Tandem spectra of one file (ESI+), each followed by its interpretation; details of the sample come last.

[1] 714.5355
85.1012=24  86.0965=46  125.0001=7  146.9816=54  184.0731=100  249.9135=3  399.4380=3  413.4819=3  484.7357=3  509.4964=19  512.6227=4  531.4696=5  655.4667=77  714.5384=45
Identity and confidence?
Fragments with one fitting formula: 86.0965 C5H12N+, 85.1012 C6H13+. Formula: undetermined. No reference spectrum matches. Retention 8.0 min.

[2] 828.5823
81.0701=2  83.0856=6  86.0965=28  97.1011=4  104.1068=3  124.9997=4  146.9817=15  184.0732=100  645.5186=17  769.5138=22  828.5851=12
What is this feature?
Fragments with one fitting formula: 86.0965 C5H12N+, 83.0856 C6H11+. Formula: undetermined. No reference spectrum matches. Retention 8.4 min.

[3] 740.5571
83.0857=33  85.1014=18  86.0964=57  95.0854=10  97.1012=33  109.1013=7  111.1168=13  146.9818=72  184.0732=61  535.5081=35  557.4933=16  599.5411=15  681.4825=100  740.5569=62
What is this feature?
Precursor loses C3H9N to 681.4825. Main product ions: 681.4825 C37H71NaO7P+, 146.9818 C2H5NaO4P+, 86.0964 C5H12N+, 83.0857 C6H11+. Best ion formula, uncertain: C40H80NNaO7P+. Retention 8.7 min.

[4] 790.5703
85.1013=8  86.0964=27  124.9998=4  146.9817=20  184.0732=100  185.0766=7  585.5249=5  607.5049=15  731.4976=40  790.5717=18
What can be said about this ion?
Precursor loses C3H9N to 731.4976. Best ion formula, uncertain: C44H82NNaO7P+. Likely class: Glycerophospholipids. Retention 8.8 min.

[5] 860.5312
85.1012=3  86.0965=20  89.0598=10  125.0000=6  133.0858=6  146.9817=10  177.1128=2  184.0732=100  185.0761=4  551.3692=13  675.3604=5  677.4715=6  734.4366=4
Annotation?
Fragments with one fitting formula: 133.0858 C6H13O3+, 89.0598 C4H9O2+, 86.0965 C5H12N+. Formula: undetermined. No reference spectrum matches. Retention 8.9 min.

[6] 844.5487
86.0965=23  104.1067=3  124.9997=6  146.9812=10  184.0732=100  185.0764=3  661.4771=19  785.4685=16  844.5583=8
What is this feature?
Best ion formula, uncertain: C46H80NNaO9P+. Retention 9.2 min.

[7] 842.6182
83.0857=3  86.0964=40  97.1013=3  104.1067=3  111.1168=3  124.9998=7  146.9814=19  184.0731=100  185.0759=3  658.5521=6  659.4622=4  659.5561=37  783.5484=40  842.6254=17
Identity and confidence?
Best ion formula, uncertain: C48H87N2NaO6P+. The selected precursor is its M+1 isotope peak. Retention 9.2 min.

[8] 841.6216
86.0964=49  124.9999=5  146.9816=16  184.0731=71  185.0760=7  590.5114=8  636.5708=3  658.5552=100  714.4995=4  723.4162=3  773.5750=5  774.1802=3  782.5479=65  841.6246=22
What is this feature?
Precursor loses C3H9N to 782.5479. Probably SM 43:6;O2, C48H87N2O6P, as [M+Na]+. Retention 9.4 min.

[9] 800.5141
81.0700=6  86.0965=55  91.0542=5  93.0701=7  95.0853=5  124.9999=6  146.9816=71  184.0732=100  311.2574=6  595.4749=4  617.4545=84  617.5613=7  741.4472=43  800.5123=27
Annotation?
Fragments with one fitting formula: 95.0853 C7H11+, 93.0701 C7H9+, 91.0542 C7H7+, 86.0965 C5H12N+, 81.0700 C6H9+. Formula: undetermined. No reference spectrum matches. Retention 9.5 min.

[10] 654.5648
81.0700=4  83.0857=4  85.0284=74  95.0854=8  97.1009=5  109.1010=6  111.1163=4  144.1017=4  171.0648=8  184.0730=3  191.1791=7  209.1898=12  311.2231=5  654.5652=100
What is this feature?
Fragments with one fitting formula: 144.1017 C7H14NO2+, 109.1010 C8H13+, 97.1009 C7H13+, 95.0854 C7H11+, 85.0284 C4H5O2+. Tentative formulas, best first: C39H76NO6+ (89% of fragment height). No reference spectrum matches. Retention 9.7 min.

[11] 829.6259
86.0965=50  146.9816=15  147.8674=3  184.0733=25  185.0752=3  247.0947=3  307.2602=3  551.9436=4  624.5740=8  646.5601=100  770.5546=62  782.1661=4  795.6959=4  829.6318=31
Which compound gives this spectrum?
Precursor loses C3H9N to 770.5546. Fragments with one fitting formula: 86.0965 C5H12N+. Formula: undetermined. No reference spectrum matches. Retention 9.9 min.

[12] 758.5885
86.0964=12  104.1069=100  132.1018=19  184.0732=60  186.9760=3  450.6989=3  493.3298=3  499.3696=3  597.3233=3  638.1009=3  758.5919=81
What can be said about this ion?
Fragments with one fitting formula: 132.1018 C6H14NO2+, 104.1069 C5H14NO+, 86.0964 C5H12N+. Often a marker: 104.1069 (choline); isomers are possible. Formula: undetermined. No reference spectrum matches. Retention 10.1 min.

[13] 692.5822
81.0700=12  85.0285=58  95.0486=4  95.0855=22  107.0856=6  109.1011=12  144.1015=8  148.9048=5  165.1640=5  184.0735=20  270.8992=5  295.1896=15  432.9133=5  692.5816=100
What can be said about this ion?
Fragments with one fitting formula: 109.1011 C8H13+, 107.0856 C8H11+, 95.0855 C7H11+, 85.0285 C4H5O2+, 81.0700 C6H9+. Formula: undetermined. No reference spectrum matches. Retention 10.5 min.

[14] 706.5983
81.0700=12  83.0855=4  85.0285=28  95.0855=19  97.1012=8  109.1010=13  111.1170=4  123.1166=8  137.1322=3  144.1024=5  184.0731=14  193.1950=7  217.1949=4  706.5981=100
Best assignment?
Fragments with one fitting formula: 123.1166 C9H15+, 109.1010 C8H13+, 95.0855 C7H11+, 85.0285 C4H5O2+, 81.0700 C6H9+. Formula: undetermined. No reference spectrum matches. Retention 10.5 min.

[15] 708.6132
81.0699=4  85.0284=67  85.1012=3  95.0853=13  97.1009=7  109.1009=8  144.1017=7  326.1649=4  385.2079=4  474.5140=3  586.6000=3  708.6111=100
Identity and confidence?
Fragments with one fitting formula: 144.1017 C7H14NO2+, 109.1009 C8H13+, 97.1009 C7H13+, 95.0853 C7H11+, 85.0284 C4H5O2+. Tentative formulas, best first: C43H82NO6+ (88% of fragment height). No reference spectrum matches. Retention 11.4 min.

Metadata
Organism: Tunicata
Mass spectrometer: 6545 Q-TOF LC/MS
Preparation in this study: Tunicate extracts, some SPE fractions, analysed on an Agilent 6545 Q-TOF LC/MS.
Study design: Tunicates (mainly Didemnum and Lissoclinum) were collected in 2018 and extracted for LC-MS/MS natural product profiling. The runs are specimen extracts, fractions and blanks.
Material: tunicate
Method: Agilent 6545 Q-TOF LC/MS
Title: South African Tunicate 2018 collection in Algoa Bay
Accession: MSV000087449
